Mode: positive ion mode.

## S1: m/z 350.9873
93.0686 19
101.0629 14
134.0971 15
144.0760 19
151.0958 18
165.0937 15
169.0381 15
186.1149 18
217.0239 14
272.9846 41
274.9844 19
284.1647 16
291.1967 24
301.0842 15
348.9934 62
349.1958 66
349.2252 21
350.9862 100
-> Fragments with one fitting formula: 144.0760 C5H10N3O2+. Retention time: 4.3 min.

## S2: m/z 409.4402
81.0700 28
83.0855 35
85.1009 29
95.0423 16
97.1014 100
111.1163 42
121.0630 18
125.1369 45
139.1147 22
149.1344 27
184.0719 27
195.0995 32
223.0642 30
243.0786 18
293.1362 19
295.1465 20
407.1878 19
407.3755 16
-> Fragments with one fitting formula: 111.1163 C8H15+, 97.1014 C7H13+, 85.1009 C6H13+, 83.0855 C6H11+, 81.0700 C6H9+. Retention time: 9.0 min.

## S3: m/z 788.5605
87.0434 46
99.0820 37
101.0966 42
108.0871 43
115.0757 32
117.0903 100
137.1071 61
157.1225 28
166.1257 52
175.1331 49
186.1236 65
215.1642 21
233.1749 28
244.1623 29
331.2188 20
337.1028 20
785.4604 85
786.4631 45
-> Fragments with one fitting formula: 157.1225 C9H17O2+, 137.1071 C8H13N2+, 115.0757 C6H11O2+, 101.0966 C6H13O+, 87.0434 C4H7O2+. Retention time: 9.4 min.

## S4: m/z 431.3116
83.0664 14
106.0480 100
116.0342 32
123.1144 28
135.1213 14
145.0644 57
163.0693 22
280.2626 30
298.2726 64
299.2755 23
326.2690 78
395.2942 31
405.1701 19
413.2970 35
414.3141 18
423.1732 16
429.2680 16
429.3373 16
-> Tentative composition C22H43N2O6+. Some main peaks are unassigned, so the spectrum may be mixed. Retention time: 5.2 min.

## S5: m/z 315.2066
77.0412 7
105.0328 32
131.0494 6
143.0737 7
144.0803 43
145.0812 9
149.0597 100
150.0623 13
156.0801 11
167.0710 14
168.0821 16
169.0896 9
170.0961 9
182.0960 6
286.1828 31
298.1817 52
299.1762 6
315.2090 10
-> Tentative composition C19H27N2O2+. Estimated probability 0.58. Retention time: 3.1 min.
Peaks:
315.2090 C19H27N2O2+ (precursor)
299.1762 C18H23N2O2+ (CH4 lost)
182.0960 C13H12N+
170.0961 C12H12N+
156.0801 C11H10N+
149.0597 C9H9O2+
144.0803 C10H10N+
131.0494 C9H7O+
105.0328 C7H5O+

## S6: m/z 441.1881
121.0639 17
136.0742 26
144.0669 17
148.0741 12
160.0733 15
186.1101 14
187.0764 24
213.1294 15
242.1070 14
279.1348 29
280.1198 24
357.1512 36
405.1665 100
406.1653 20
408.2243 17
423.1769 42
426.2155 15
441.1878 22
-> Tentative composition C21H25N6O5+. Estimated probability 0.77. Retention time: 2.6 min.
Peaks:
441.1878 C21H25N6O5+ (precursor)
423.1769 C21H23N6O4+ (H2O lost)
405.1665 C21H21N6O3+ (2 H2O lost)
280.1198 C15H14N5O+
279.1348 C15H15N6+
148.0741 C7H8N4+•
136.0742 C6H8N4+•
121.0639 C8H9O+

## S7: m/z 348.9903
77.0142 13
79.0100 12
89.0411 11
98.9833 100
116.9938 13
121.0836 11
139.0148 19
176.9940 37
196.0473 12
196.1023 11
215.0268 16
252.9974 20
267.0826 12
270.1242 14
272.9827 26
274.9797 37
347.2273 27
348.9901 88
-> Tentative composition C9H18Cl3NaO4P+. This scan alone may not settle the call. Retention time: 4.3 min.

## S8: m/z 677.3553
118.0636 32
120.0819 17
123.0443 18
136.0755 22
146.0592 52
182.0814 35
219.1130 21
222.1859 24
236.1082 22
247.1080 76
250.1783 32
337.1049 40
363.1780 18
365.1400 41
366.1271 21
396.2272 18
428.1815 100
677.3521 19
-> Fragments with one fitting formula: 136.0755 C8H10NO+, 123.0443 C7H7O2+. Possible markers: 136.0755 (tyrosine immonium). Retention time: 4.4 min.

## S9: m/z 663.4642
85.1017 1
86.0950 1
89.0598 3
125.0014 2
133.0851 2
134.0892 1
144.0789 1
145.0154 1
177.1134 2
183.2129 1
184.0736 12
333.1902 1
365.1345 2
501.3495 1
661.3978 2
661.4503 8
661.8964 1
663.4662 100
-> Fragments with one fitting formula: 89.0598 C4H9O2+, 85.1017 C6H13+. Possible markers: 89.0598 (polyethylene glycol unit). Retention time: 5.9 min.

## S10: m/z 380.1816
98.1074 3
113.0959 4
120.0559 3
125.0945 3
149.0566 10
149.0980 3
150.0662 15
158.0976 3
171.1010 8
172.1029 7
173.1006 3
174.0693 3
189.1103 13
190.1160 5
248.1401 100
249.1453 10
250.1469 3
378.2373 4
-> [M+H]+ of C18H25N3O6, probably CCCCCC(=O)Cc1cnc2ccn(C3OC(CO)C(O)C3O)c(=O)n12. Likely class: Pyrimidine nucleosides. Estimated probability 0.72. Retention time: 3.0 min.
Peaks:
171.1010 C9H15O3+
150.0662 C7H8N3O+
113.0959 C7H13O+ from *CC(=O)CCCCC
Possible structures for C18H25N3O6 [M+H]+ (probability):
CCCCCC(=O)Cc1cnc2ccn(C3OC(CO)C(O)C3O)c(=O)n12 72%
other 28%

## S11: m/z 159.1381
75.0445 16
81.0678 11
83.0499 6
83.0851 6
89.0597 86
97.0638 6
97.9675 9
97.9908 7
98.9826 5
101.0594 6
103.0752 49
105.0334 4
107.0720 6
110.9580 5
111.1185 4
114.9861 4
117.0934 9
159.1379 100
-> Tentatively Perlargonic acid, CCCCCCCCC(=O)O (C9H18O2, [M+H]+). Estimated probability 0.58. Retention time: 4.4 min.
Peaks:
159.1379 C9H19O2+ (precursor)
103.0752 C5H11O2+ (C4H8 lost)
101.0594 C5H9O2+ (C4H10 lost)
97.0638 C6H9O+ (C3H10O lost)
83.0851 C6H11+ (C3H8O2 lost)
83.0499 C5H7O+ (C4H12O lost)
75.0445 C3H7O2+ (C6H12 lost)
Possible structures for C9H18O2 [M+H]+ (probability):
Perlargonic acid, CCCCCCCCC(=O)O 58%
Methyl n-octanoate, CCCCCCCC(=O)OC 18%
7-methyloctanoic acid, CC(C)CCCCCC(=O)O 5%
other 19%

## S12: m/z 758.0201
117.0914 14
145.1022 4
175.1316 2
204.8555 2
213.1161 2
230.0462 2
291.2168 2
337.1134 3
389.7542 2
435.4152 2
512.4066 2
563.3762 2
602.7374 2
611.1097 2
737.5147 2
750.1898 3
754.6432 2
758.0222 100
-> Fragments with one fitting formula: 117.0914 C6H13O2+. Retention time: 8.3 min.

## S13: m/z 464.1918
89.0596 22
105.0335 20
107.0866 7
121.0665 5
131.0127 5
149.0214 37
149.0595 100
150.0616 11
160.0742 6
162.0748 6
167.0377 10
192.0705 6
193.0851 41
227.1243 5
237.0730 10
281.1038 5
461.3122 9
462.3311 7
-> Tentative composition C23H30NO9+. This ion alone may not settle the call. Estimated probability 0.60. Retention time: 3.9 min.
Peaks:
193.0851 C11H13O3+
149.0595 C9H9O2+
105.0335 C7H5O+
89.0596 C4H9O2+

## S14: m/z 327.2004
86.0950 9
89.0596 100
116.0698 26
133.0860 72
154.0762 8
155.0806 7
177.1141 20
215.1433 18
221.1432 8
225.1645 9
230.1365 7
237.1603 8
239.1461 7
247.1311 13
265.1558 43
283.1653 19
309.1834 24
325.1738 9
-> Fragments with one fitting formula: 133.0860 C6H13O3+, 116.0698 C5H10NO2+, 89.0596 C4H9O2+. Possible markers: 133.0860 (polyethylene glycol unit), 89.0596 (polyethylene glycol unit). Retention time: 2.7 min.

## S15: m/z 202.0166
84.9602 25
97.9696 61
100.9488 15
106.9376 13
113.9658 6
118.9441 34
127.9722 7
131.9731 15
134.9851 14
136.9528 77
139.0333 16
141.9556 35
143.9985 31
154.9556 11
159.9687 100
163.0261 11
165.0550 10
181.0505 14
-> Likely inorganic or metal-containing ion. Estimated probability 0.65. Retention time: 2.3 min.

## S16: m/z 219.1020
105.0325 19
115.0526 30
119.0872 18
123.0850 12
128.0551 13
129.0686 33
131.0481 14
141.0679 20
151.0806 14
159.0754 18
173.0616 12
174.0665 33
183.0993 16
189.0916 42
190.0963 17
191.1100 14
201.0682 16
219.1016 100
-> Composition C13H15O3+; not identified further. Retention time: 2.9 min.

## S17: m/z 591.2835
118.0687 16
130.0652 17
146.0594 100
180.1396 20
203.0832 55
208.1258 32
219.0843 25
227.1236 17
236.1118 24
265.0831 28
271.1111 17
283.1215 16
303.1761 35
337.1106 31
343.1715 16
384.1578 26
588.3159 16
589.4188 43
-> Fragments with one fitting formula: 130.0652 C9H8N+. Possible markers: 130.0652 (indole methylene). Retention time: 4.0 min.

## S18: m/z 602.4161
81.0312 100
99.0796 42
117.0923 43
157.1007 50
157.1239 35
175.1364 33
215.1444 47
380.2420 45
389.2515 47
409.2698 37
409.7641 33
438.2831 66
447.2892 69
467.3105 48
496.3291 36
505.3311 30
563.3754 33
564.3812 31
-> Fragments with one fitting formula: 157.1007 C12H13+. Retention time: 9.4 min.

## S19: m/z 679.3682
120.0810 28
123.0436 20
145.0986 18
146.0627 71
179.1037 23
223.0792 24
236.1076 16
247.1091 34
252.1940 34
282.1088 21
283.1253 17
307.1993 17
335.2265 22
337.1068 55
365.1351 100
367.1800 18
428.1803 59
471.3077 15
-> Fragments with one fitting formula: 120.0810 C8H10N+. Possible markers: 120.0810 (phenylalanine immonium). Retention time: 4.7 min.

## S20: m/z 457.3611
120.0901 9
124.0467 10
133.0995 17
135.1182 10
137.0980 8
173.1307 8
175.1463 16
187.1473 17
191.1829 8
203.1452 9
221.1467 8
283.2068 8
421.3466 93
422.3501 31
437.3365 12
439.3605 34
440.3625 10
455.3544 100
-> No confident match or formula. Retention time: 6.8 min.

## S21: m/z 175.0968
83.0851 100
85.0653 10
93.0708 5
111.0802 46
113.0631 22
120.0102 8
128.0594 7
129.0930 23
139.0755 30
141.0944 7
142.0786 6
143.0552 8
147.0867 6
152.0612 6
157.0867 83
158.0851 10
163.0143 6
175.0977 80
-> Likely formula C8H14O4 ([M+H]+, ion C8H15O4+). This scan alone may not settle the call. Estimated probability 0.89. Retention time: 2.9 min.
Peaks:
175.0977 C8H15O4+ (precursor)
157.0867 C8H13O3+ (H2O lost)
139.0755 C8H11O2+ (2 H2O lost)
111.0802 C7H11O+ (CH2O2 + H2O lost)
93.0708 C7H9+ (CH6O4 lost)
85.0653 C5H9O+ (C3H6O3 lost)
83.0851 C6H11+ (C2H4O4 lost)
Possible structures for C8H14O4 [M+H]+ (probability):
Suberic acid, O=C(O)CCCCCCC(=O)O 23%
6-(1,2-dihydroxyethyl)-4-methyloxan-2-one, CC1CC(=O)OC(C(O)CO)C1 3%
other 74%

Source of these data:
Organism or sample type: Homo sapiens
Acquired on: maXis
Recent antibiotic use: <1 month
Extract: ethanol extraction
Material: stool
Title: CMI - UVA Fecal Metabolomics 10.11.2018
MassIVE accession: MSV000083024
